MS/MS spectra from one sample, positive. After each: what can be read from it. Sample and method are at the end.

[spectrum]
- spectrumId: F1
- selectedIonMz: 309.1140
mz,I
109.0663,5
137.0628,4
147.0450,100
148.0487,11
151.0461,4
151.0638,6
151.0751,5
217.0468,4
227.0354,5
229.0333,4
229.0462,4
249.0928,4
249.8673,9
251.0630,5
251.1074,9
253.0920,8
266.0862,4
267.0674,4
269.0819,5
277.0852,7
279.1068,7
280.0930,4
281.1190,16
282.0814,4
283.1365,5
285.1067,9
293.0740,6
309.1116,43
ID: The ion is C19H17O4+. A better scan would help confirm this. (p = 0.91). RT = 3.9 min.
Structure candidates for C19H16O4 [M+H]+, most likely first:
- Bisdemethoxycurcumin, O=C(C=Cc1ccc(O)cc1)CC(=O)C=Cc1ccc(O)cc1 0.27
- 5-hydroxy-1,7-bis(2-hydroxyphenyl)hepta-1,4,6-trien-3-one, O=C(C=Cc1ccccc1O)C=C(O)C=Cc1ccccc1O 0.04
- not listed 0.69
Fragment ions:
- 109.0663 = C7H9O+
- 147.0450 = C9H7O2+ loss of C10H10O2
- 151.0751 = C9H11O2+ loss of C10H6O2
- 227.0354 = C13H7O4+ loss of C6H10
- 251.1074 = C17H15O2+ loss of C2H2O2
- 269.0819 = C16H13O4+ loss of C3H4
- 277.0852 = C18H13O3+ loss of CH4O
- 281.1190 = C18H17O3+ loss of CO
- 309.1116 = C19H17O4+ precursor

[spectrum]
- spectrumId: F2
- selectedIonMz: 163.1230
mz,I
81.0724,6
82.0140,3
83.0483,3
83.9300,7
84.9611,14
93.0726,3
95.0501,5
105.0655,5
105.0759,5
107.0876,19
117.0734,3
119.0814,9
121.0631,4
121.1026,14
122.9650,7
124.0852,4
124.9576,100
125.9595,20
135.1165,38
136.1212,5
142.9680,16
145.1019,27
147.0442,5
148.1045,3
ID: Best ion formula, uncertain: C10H15N2+. Much of the strong signal is not assigned to this ion. RT = 5.2 min

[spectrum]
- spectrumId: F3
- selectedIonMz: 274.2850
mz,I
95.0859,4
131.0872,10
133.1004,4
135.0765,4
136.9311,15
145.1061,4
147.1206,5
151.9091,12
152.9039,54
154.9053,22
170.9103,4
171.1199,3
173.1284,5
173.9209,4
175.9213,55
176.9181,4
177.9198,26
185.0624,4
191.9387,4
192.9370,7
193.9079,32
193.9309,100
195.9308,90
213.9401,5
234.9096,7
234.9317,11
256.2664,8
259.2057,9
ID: Likely inorganic or metal-containing ion. (p = 0.80). RT = 5.4 min

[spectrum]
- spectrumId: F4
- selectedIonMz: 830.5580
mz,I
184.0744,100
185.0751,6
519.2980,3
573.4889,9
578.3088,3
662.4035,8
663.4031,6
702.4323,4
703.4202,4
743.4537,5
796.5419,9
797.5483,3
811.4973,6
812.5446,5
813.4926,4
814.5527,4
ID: Best ion formula, uncertain: C44H81NO11P+. (p = 0.54). RT = 9.9 min.
Fragment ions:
- 573.4889 = C37H65O4+
- 662.4035 = C33H61NO10P+ loss of C11H20O
- 702.4323 = C36H65NO10P+ loss of C8H16O
- 743.4537 = C39H68O11P+ loss of C5H13N
- 812.5446 = C44H79NO10P+ loss of H2O

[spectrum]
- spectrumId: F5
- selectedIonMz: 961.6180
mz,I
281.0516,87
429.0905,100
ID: Likely siloxane background ion. A better scan would help confirm this. (p = 0.93). RT = 11.4 min

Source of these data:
Sample origin: Camellia sinensis
Study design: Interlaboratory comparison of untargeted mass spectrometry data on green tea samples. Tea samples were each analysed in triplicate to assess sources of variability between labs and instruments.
Material: green tea
Dataset: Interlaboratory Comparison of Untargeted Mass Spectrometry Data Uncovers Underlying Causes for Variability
